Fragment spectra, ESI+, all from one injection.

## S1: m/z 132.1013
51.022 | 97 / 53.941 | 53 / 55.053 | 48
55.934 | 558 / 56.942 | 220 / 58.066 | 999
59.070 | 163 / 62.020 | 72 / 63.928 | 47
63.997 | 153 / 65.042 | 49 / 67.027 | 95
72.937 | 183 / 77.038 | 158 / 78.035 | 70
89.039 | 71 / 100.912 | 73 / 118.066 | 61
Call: Ion C6H14NO2+, likely [M+H]+ of C6H13NO2; structure open. Much of the strong signal is not assigned to this ion. Observed at 1.2 min.

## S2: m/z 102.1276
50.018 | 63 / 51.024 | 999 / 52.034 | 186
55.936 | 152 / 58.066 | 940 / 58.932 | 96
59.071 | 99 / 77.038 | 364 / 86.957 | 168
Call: Composition C6H16N+; not identified further. A better scan would help confirm this. Observed at 1.2 min.

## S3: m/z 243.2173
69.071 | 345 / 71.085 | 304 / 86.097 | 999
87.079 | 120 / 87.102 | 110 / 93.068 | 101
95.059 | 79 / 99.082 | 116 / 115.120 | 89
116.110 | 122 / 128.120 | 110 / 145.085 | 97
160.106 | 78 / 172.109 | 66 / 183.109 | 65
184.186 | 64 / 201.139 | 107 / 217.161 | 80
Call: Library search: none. No confident formula. Low-mass fragments fit 86.097 C5H12N+. Observed at 1.3 min.

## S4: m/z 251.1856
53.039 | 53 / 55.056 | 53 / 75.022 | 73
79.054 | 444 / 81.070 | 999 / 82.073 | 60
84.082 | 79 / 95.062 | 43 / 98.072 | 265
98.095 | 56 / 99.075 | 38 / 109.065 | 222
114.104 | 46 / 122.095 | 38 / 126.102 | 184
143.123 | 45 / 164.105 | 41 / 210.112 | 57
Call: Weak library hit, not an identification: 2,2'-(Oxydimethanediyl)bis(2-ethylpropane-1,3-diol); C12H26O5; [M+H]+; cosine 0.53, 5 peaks. Tentative formulas, best first: C13H23N4O+ (score 0.34, explains 76%). Low-mass fragments fit 98.095 C6H12N+, 84.082 C5H10N+. Observed at 1.3 min.

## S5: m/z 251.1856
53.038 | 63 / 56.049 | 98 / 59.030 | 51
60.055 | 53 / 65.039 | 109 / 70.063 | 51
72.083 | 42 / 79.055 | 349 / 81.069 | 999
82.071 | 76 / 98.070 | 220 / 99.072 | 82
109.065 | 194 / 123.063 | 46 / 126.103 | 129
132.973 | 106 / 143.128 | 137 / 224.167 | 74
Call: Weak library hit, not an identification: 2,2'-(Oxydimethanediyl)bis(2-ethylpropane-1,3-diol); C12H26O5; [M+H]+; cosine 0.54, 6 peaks. Tentative formulas, best first: C12H27O5+ (score 0.25, explains 47%); C13H23N4O+ (score 0.16, explains 60%). Low-mass fragments fit 143.128 C6H15N4+, 56.049 C3H6N+. Observed at 1.3 min.

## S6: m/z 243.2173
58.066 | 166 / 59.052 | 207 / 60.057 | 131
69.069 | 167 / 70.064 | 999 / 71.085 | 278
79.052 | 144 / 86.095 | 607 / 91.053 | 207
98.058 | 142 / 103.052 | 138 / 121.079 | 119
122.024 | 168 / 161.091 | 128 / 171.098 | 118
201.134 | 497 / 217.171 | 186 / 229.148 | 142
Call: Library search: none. No confident formula. Low-mass fragments fit 86.095 C5H12N+, 70.064 C4H8N+, 58.066 C3H8N+. Observed at 1.3 min.

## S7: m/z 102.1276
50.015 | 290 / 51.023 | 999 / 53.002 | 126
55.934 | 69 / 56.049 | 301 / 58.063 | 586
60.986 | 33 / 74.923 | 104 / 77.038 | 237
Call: Composition C6H16N+; not identified further. A better scan would help confirm this. Observed at 1.3 min.

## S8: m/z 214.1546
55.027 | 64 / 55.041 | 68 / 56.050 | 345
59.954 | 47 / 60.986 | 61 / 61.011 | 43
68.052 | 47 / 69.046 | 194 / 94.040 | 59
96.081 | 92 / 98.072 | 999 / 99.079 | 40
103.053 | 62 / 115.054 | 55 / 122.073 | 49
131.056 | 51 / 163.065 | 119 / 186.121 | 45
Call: [M+H]+ of C10H19N3O2; best candidate, uncertain: Guanadrel, NC(N)=NCC1COC2(CCCCC2)O1. Observed at 1.3 min.
Annotated peaks: 56.050: C3H6N+ | 69.046: C3H5N2+ | 94.040: C4H4N3+ | 96.081: C6H10N+ | 98.072: C4H8N3+ | 103.053: C8H7+ | 115.054: C9H7+ (loss of CH13N3O2)
Structure candidates for C10H19N3O2 [M+H]+, most likely first: 0.57 Guanadrel, NC(N)=NCC1COC2(CCCCC2)O1 | 0.43 something else

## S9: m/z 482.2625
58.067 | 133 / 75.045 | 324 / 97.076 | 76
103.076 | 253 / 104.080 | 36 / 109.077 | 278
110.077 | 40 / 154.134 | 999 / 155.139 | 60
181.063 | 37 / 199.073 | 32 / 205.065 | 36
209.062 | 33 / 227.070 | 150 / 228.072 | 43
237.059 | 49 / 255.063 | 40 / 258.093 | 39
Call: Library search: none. Tentative formulas, best first: C27H36N3O5+ (score 0.16, explains 87%). Low-mass fragments fit 109.077 C6H9N2+, 97.076 C5H9N2+, 75.045 C3H7O2+, 58.067 C3H8N+. Observed at 1.3 min.

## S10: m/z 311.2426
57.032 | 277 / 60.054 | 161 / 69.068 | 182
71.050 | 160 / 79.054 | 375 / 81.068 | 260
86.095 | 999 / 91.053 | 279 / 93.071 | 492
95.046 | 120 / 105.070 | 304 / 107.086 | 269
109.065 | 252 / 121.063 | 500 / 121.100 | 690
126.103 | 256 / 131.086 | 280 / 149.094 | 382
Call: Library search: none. Tentative formulas, best first: C16H31N4O2+ (score 0.25, explains 86%). Low-mass fragments fit 107.086 C8H11+, 105.070 C8H9+, 93.071 C7H9+, 86.095 C5H12N+, 79.054 C6H7+, 57.032 C3H5O+. Observed at 1.4 min.

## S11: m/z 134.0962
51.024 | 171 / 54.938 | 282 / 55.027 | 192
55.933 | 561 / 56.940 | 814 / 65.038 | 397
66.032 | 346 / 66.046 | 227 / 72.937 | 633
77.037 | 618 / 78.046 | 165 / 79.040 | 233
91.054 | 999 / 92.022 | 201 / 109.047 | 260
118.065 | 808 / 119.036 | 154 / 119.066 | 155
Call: Composition C9H12N+; not identified further. Much of the strong signal is not assigned to this ion. Observed at 1.4 min.

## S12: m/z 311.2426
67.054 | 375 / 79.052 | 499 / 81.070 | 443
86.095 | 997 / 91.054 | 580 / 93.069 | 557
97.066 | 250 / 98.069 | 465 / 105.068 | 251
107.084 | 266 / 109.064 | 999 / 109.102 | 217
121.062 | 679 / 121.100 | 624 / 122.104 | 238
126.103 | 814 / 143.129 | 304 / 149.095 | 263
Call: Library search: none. No confident formula. Low-mass fragments fit 109.102 C8H13+, 86.095 C5H12N+, 81.070 C6H9+. Observed at 1.4 min.

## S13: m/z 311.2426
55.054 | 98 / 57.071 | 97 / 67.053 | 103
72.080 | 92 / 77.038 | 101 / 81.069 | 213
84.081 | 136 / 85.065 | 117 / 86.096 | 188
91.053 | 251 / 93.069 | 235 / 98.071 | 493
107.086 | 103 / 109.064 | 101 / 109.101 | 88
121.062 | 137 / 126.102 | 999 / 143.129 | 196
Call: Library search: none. Tentative formulas, best first: C16H31N4O2+ (score 0.24, explains 93%). Low-mass fragments fit 109.101 C8H13+, 107.086 C8H11+, 86.096 C5H12N+, 84.081 C5H10N+, 72.080 C4H10N+, 55.054 C4H7+. Observed at 1.4 min.

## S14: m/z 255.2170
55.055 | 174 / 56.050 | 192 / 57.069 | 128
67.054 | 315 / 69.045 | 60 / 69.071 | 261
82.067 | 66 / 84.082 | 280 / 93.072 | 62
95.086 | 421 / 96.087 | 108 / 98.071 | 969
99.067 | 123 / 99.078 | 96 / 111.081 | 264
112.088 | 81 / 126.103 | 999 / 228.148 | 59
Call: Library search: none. Tentative formulas, best first: C13H27N4O+ (score 0.33, explains 85%). Low-mass fragments fit 84.082 C5H10N+, 69.071 C5H9+, 69.045 C3H5N2+, 56.050 C3H6N+, 55.055 C4H7+. Observed at 1.4 min.

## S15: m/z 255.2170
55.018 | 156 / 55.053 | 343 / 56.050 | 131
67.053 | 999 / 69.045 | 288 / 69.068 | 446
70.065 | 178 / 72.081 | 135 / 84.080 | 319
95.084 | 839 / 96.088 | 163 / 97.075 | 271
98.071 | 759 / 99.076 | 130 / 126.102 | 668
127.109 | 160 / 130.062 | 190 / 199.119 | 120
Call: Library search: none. Tentative formulas, best first: C13H27N4O+ (score 0.26, explains 72%). Low-mass fragments fit 84.080 C5H10N+, 72.081 C4H10N+, 70.065 C4H8N+, 69.045 C3H5N2+, 56.050 C3H6N+, 55.053 C4H7+, 55.018 C3H3O+. Observed at 1.4 min.

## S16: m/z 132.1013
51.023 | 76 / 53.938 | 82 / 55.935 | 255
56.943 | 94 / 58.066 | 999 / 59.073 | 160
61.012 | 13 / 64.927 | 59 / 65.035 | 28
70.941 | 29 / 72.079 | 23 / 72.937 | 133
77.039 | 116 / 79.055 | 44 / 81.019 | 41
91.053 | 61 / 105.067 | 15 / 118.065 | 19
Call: Ion C6H14NO2+, likely [M+H]+ of C6H13NO2; structure open. Likely class: Carboxylic acids and derivatives. Observed at 1.4 min.
Annotated peaks: 51.023: C4H3+ (loss of C2H11NO2) | 58.066: C3H8N+ (loss of C3H6O2) | 79.055: C6H7+ (loss of 2 H2O + NH3)

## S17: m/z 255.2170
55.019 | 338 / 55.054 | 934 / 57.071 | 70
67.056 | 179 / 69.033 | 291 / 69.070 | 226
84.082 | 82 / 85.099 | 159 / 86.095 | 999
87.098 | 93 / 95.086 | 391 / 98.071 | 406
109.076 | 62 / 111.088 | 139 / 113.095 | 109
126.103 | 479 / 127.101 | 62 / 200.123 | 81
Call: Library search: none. Tentative formulas, best first: C13H27N4O+ (score 0.29, explains 72%). Low-mass fragments fit 109.076 C6H9N2+, 86.095 C5H12N+, 57.071 C4H9+, 55.054 C4H7+, 55.019 C3H3O+. Observed at 1.4 min.

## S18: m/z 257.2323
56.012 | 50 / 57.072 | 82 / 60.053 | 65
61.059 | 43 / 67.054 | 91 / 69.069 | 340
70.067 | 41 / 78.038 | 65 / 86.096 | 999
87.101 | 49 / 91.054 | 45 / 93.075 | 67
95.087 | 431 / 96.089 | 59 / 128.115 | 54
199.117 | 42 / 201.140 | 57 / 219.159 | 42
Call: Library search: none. Tentative formulas, best first: C13H29N4O+ (score 0.11, explains 48%). Low-mass fragments fit 86.096 C5H12N+, 56.012 C2H2NO+. Observed at 1.5 min.

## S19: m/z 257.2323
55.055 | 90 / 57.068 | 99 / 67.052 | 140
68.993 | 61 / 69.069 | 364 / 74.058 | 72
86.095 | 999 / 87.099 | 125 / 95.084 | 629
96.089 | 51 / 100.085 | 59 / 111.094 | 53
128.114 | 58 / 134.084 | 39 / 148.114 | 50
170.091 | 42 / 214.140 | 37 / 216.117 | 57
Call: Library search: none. No confident formula. Low-mass fragments fit 86.095 C5H12N+, 55.055 C4H7+. Observed at 1.5 min.

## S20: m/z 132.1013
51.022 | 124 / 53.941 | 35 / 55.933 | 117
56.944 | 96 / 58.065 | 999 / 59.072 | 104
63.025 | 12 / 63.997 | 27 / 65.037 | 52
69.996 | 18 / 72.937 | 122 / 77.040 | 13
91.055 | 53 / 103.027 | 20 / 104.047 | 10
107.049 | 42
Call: Ion C6H14NO2+, likely [M+H]+ of C6H13NO2; structure open. Likely class: Carboxylic acids and derivatives. Observed at 1.5 min.
Annotated peaks: 51.022: C4H3+ (loss of C2H11NO2) | 58.065: C3H8N+ (loss of C3H6O2)

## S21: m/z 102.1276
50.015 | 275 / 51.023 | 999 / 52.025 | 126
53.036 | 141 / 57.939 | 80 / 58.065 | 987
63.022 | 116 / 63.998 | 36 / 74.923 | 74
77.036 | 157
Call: Ion C6H16N+, likely [M+H]+ of C6H15N; structure open. Observed at 1.5 min.

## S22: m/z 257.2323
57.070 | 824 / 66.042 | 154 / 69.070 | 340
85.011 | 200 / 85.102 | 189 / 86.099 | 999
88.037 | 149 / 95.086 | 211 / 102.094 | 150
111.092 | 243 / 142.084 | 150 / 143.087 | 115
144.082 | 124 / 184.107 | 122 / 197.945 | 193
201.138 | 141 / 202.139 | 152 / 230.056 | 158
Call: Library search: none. No confident formula. Low-mass fragments fit 111.092 C6H11N2+, 85.102 C6H13+, 57.070 C4H9+. Observed at 1.5 min.

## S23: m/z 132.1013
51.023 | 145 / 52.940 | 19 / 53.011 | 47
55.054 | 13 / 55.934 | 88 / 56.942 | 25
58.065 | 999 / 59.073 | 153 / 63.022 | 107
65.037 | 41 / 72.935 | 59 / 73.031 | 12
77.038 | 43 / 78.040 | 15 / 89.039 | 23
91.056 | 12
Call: Ion C6H14NO2+, likely [M+H]+ of C6H13NO2; structure open. Observed at 1.5 min.
Annotated peaks: 51.023: C4H3+ (loss of C2H11NO2) | 58.065: C3H8N+ (loss of C3H6O2) | 63.022: C5H3+ (loss of CH11NO2) | 65.037: C5H5+ (loss of CH9NO2)
Structure candidates, most likely first: 0.32 Alanine betaine, CC(C(=O)[O-])[N+](C)(C)C as [M+H]+ | 0.07 (2-methoxy-2-oxoethyl)-trimethylazanium, COC(=O)C[N+](C)(C)C as [M]+ | 0.04 Beta-alanine betaine, C[N+](C)(C)CCC(=O)[O-] as [M+H]+ | 0.04 (3-hydroxy-2-oxopropyl)-trimethylazanium, C[N+](C)(C)CC(=O)CO as [M]+ | 0.53 something else

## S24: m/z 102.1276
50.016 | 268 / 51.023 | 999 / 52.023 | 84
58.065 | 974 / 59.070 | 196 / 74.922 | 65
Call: Composition C6H16N+; not identified further. Observed at 1.5 min.

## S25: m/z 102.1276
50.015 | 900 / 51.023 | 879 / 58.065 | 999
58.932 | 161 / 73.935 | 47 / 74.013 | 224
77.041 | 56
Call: Ion C6H16N+, likely [M+H]+ of C6H15N; structure open. Observed at 1.5 min.

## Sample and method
Species named by the depositors: Marine sponges, algae and tunicates
Preparation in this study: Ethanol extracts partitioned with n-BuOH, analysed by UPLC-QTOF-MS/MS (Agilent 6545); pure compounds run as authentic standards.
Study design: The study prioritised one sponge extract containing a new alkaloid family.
Sample metadata: material: marine sponge n-BuOH extract; method: UPLC-QTOF MS/MS, Agilent 6545; extract: n-BuOH partition of EtOH extract
Data set: Marine Specimens Lab
